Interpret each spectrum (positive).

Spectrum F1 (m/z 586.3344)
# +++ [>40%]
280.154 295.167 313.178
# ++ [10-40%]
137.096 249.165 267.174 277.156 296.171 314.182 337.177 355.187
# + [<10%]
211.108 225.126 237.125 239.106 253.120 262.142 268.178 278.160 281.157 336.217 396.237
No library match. Candidate ion formulas, none certain: C26H53NO11P+ (100% of fragment height). tR 8.8 min.

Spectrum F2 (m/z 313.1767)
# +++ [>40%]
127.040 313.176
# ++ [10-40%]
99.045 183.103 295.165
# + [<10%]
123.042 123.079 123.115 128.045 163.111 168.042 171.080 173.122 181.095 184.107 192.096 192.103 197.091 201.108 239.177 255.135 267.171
Tentative composition C20H25O3+. A better scan would help confirm this. tR 8.8 min.
Fragment ions: 99.045 C5H7O2+; 123.042 C7H7O2+ loss of C13H18O; 123.079 C8H11O+ loss of C12H14O2; 123.115 C9H15+ loss of C11H10O3; 127.040 C6H7O3+ loss of C14H18; 163.111 C11H15O+ loss of C9H10O2; 171.080 C12H11O+ loss of C8H14O2; 183.103 C10H15O3+ loss of C10H10; 239.177 C18H23+ loss of C2H2O3; 255.135 C17H19O2+ loss of C3H6O; 267.171 C19H23O+ loss of CH2O2; 295.165 C20H23O2+ loss of H2O; 313.176 precursor

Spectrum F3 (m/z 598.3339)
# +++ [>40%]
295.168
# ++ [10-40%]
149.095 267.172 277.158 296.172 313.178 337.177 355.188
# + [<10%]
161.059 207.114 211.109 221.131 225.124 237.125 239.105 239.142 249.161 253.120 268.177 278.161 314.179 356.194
Tentative composition C34H48NO8+. tR 8.8 min.
Fragment ions: 149.095 C10H13O+; 161.059 C10H9O2+; 207.114 C16H15+; 221.131 C17H17+; 225.124 C16H17O+; 237.125 C17H17O+; 239.105 C16H15O2+; 239.142 C17H19O+; 249.161 C19H21+; 253.120 C17H17O2+; 267.172 C19H23O+; 277.158 C20H21O+; 295.168 C20H23O2+; 313.178 C20H25O3+; 337.177 C22H25O3+; 355.188 C22H27O4+

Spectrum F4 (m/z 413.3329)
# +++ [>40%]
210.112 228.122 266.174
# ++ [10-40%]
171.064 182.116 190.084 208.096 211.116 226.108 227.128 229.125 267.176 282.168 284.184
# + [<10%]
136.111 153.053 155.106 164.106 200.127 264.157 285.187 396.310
Ion C23H45N2O4+, likely [M+NH4]+ of C23H41NO4; structure open. tR 8.8 min.
Fragment ions: 136.111 C9H14N+; 153.053 C8H9O3+; 155.106 C9H15O2+; 164.106 C10H14NO+; 171.064 C8H11O4+; 182.116 C10H16NO2+; 190.084 C11H12NO2+; 200.127 C10H18NO3+; 208.096 C11H14NO3+; 210.112 C11H16NO3+; 226.108 C11H16NO4+ loss of C12H29N; 227.128 C12H19O4+ loss of C11H26N2; 228.122 C11H18NO4+ loss of C12H27N; 284.184 C15H26NO4+ loss of C8H19N; 396.310 C23H42NO4+ loss of NH3

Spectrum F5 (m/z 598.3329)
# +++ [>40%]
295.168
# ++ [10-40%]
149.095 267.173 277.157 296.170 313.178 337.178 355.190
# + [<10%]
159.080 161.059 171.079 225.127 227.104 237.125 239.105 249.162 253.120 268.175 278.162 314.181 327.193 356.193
Tentative composition C34H48NO8+. tR 8.8 min.
Fragment ions: 149.095 C10H13O+; 159.080 C11H11O+; 161.059 C10H9O2+; 171.079 C12H11O+; 225.127 C16H17O+; 227.104 C15H15O2+; 237.125 C17H17O+; 239.105 C16H15O2+; 249.162 C19H21+; 253.120 C17H17O2+; 267.173 C19H23O+; 277.157 C20H21O+; 295.168 C20H23O2+; 313.178 C20H25O3+; 327.193 C21H27O3+; 337.178 C22H25O3+; 355.190 C22H27O4+

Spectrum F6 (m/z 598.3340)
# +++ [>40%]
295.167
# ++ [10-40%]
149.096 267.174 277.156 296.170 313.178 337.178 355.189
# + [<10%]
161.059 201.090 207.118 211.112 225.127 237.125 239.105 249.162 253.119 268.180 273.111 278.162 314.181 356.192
Tentative composition C34H48NO8+. tR 8.8 min.
Fragment ions: 149.096 C10H13O+; 161.059 C10H9O2+; 201.090 C13H13O2+; 207.118 C16H15+; 211.112 C15H15O+; 225.127 C16H17O+; 237.125 C17H17O+; 239.105 C16H15O2+; 249.162 C19H21+; 253.119 C17H17O2+; 267.174 C19H23O+; 273.111 C16H17O4+; 277.156 C20H21O+; 295.167 C20H23O2+; 313.178 C20H25O3+; 337.178 C22H25O3+; 355.189 C22H27O4+

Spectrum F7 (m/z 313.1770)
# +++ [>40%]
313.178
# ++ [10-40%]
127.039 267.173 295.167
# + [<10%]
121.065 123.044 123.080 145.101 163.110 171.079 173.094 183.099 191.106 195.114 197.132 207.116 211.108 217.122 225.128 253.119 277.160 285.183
Tentative composition C20H25O3+. A better scan would help confirm this. tR 8.9 min.
Fragment ions: 121.065 C8H9O+ loss of C12H16O2; 123.044 C7H7O2+ loss of C13H18O; 123.080 C8H11O+ loss of C12H14O2; 127.039 C6H7O3+ loss of C14H18; 145.101 C11H13+ loss of C9H12O3; 163.110 C11H15O+ loss of C9H10O2; 171.079 C12H11O+ loss of C8H14O2; 173.094 C12H13O+ loss of C8H12O2; 191.106 C12H15O2+ loss of C8H10O; 197.132 C15H17+ loss of C5H8O3; 207.116 C16H15+ loss of C4H10O3; 217.122 C14H17O2+ loss of C6H8O; 225.128 C16H17O+ loss of C4H8O2; 253.119 C17H17O2+ loss of C3H8O; 267.173 C19H23O+ loss of CH2O2; 277.160 C20H21O+ loss of 2 H2O; 285.183 C19H25O2+ loss of CO; 295.167 C20H23O2+ loss of H2O; 313.178 precursor

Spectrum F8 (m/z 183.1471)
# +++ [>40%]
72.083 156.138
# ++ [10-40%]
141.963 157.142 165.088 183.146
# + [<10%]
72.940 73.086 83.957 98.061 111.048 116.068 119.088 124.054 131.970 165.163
Ion C10H19N2O+, likely [M+H]+ of C10H18N2O; structure open. A better scan would help confirm this. tR 8.9 min.
Fragment ions: 98.061 C5H8NO+ loss of C5H11N; 156.138 C9H18NO+ loss of HCN

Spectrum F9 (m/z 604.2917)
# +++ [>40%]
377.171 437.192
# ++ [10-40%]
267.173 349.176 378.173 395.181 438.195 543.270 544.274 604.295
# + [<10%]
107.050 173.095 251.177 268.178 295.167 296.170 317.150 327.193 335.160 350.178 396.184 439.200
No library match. Candidate ion formulas, none certain: C35H42NO8+ (100% of fragment height). tR 9.0 min.

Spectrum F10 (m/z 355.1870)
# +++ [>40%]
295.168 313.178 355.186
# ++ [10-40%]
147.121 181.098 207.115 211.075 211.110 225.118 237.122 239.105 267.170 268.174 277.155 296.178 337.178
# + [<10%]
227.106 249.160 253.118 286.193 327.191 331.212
Tentative composition C22H27O4+. This ion alone may not settle the call. tR 9.0 min.
Fragment ions: 207.115 C16H15+ loss of C6H12O4; 211.075 C14H11O2+ loss of C8H16O2; 211.110 C15H15O+ loss of C7H12O3; 227.106 C15H15O2+ loss of C7H12O2; 239.105 C16H15O2+ loss of C6H12O2; 277.155 C20H21O+ loss of C2H6O3; 295.168 C20H23O2+ loss of C2H4O2; 313.178 C20H25O3+ loss of C2H2O; 337.178 C22H25O3+ loss of H2O; 355.186 precursor

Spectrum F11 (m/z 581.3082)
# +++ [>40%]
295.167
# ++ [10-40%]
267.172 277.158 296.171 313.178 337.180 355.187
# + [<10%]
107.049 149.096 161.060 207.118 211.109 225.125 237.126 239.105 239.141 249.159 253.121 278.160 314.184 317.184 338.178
Tentative composition C34H45O8+. tR 9.0 min.
Fragment ions: 107.049 C7H7O+; 149.096 C10H13O+; 161.060 C10H9O2+; 207.118 C16H15+; 225.125 C16H17O+; 237.126 C17H17O+; 239.105 C16H15O2+; 239.141 C17H19O+; 253.121 C17H17O2+; 267.172 C19H23O+; 277.158 C20H21O+; 295.167 C20H23O2+; 313.178 C20H25O3+; 337.180 C22H25O3+; 355.187 C22H27O4+

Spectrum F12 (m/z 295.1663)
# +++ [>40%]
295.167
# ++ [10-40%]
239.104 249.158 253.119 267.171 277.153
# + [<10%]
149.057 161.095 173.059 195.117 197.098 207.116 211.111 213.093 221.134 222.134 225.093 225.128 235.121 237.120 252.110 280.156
Ion formula C20H23O2+; adduct and structure open. A better scan would help confirm this. tR 9.0 min.
Fragment ions: 161.095 C11H13O+ loss of C9H10O; 173.059 C11H9O2+ loss of C9H14; 195.117 C15H15+ loss of C5H8O2; 207.116 C16H15+ loss of C4H8O2; 211.111 C15H15O+ loss of C5H8O; 213.093 C14H13O2+ loss of C6H10; 221.134 C17H17+ loss of C3H6O2; 225.128 C16H17O+ loss of C4H6O; 239.104 C16H15O2+ loss of C4H8; 253.119 C17H17O2+ loss of C3H6; 267.171 C19H23O+ loss of CO; 295.167 precursor

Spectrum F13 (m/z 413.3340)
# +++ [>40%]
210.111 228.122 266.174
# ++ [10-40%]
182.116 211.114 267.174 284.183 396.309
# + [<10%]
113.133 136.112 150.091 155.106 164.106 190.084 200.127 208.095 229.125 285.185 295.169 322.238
Ion C23H45N2O4+, likely [M+NH4]+ of C23H41NO4; structure open. tR 9.0 min.
Fragment ions: 113.133 C8H17+; 136.112 C9H14N+; 155.106 C9H15O2+; 164.106 C10H14NO+; 182.116 C10H16NO2+; 200.127 C10H18NO3+; 208.095 C11H14NO3+; 210.111 C11H16NO3+; 228.122 C11H18NO4+ loss of C12H27N; 284.183 C15H26NO4+ loss of C8H19N; 396.309 C23H42NO4+ loss of NH3

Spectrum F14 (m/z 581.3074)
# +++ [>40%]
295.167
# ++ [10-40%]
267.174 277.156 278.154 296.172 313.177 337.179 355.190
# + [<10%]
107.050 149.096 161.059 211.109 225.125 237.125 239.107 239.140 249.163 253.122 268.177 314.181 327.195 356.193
Tentative composition C34H45O8+. tR 9.0 min.
Fragment ions: 107.050 C7H7O+; 149.096 C10H13O+; 161.059 C10H9O2+; 211.109 C15H15O+; 225.125 C16H17O+; 237.125 C17H17O+; 239.107 C16H15O2+; 239.140 C17H19O+; 249.163 C19H21+; 253.122 C17H17O2+; 267.174 C19H23O+; 277.156 C20H21O+; 295.167 C20H23O2+; 313.177 C20H25O3+; 327.195 C21H27O3+; 337.179 C22H25O3+; 355.190 C22H27O4+

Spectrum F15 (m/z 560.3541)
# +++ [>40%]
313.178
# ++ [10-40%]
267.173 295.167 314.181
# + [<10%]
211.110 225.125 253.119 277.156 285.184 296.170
Tentative composition C32H50NO7+. tR 9.0 min.
Fragment ions: 211.110 C15H15O+; 225.125 C16H17O+; 267.173 C19H23O+; 277.156 C20H21O+; 295.167 C20H23O2+; 313.178 C20H25O3+

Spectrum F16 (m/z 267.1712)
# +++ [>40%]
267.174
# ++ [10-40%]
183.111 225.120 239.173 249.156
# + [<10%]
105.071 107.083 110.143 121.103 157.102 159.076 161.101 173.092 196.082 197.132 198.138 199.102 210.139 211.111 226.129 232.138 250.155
Tentative composition C19H23O+. A better scan would help confirm this. tR 9.0 min.

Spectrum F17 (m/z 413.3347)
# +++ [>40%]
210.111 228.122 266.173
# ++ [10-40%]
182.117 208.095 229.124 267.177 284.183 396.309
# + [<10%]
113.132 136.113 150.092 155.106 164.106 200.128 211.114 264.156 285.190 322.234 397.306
Ion C23H45N2O4+, likely [M+NH4]+ of C23H41NO4; structure open. tR 9.1 min.
Fragment ions: 113.132 C8H17+; 136.113 C9H14N+; 155.106 C9H15O2+; 164.106 C10H14NO+; 182.117 C10H16NO2+; 200.128 C10H18NO3+; 208.095 C11H14NO3+; 210.111 C11H16NO3+; 228.122 C11H18NO4+ loss of C12H27N; 284.183 C15H26NO4+ loss of C8H19N; 396.309 C23H42NO4+ loss of NH3

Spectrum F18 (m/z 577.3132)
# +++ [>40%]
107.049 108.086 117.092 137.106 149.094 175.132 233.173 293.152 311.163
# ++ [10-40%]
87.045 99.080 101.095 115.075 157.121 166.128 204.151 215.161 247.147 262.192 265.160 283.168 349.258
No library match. No formula scored well. Fragments with one fitting formula: 87.045 C4H7O2+. tR 9.1 min.

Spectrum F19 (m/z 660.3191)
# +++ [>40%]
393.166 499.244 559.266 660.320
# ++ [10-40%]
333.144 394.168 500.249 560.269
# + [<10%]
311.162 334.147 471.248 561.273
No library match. Candidate ion formulas, none certain: C31H50NO14+ (100% of fragment height). tR 9.1 min.

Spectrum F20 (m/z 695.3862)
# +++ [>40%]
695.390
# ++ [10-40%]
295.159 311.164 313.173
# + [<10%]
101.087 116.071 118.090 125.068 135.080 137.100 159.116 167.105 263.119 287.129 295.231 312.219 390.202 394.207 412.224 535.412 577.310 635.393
Tentative composition C39H55N2O9+. This ion alone may not settle the call. tR 9.1 min.
Fragment ions: 116.071 C5H10NO2+; 135.080 C9H11O+; 159.116 C12H15+; 167.105 C10H15O2+; 263.119 C17H15N2O+; 287.129 C17H19O4+; 311.164 C20H23O3+; 394.207 C17H32NO9+; 412.224 C28H30NO2+; 535.412 C36H55O3+ loss of C3N2O6; 695.390 precursor

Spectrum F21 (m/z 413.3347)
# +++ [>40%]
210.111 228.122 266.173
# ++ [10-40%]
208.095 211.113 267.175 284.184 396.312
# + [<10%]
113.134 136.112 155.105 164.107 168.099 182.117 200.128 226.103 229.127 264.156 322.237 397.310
Ion C23H45N2O4+, likely [M+NH4]+ of C23H41NO4; structure open. tR 9.1 min.
Fragment ions: 136.112 C9H14N+; 155.105 C9H15O2+; 164.107 C10H14NO+; 182.117 C10H16NO2+; 200.128 C10H18NO3+; 208.095 C11H14NO3+; 210.111 C11H16NO3+; 228.122 C11H18NO4+ loss of C12H27N; 284.184 C15H26NO4+ loss of C8H19N; 396.312 C23H42NO4+ loss of NH3; 397.310 C22H41N2O4+ loss of CH4

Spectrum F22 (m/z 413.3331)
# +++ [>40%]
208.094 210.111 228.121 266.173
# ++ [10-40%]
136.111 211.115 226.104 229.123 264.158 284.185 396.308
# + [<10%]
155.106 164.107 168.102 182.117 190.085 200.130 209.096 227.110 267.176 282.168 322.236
Tentative composition C23H45N2O4+. A better scan would help confirm this. tR 9.1 min.
Fragment ions: 136.111 C9H14N+; 155.106 C9H15O2+; 164.107 C10H14NO+; 168.102 C9H14NO2+; 182.117 C10H16NO2+; 190.085 C11H12NO2+; 208.094 C11H14NO3+; 210.111 C11H16NO3+; 228.121 C11H18NO4+ loss of C12H27N; 284.185 C15H26NO4+ loss of C8H19N; 396.308 C23H42NO4+ loss of NH3

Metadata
Source given for the study: eudicotyledons
MS platform: Maxis II q-TOF
Preparation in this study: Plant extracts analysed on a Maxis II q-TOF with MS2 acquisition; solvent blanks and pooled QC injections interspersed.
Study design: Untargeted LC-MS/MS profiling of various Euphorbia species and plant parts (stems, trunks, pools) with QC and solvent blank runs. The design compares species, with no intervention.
Study: Various plant parts
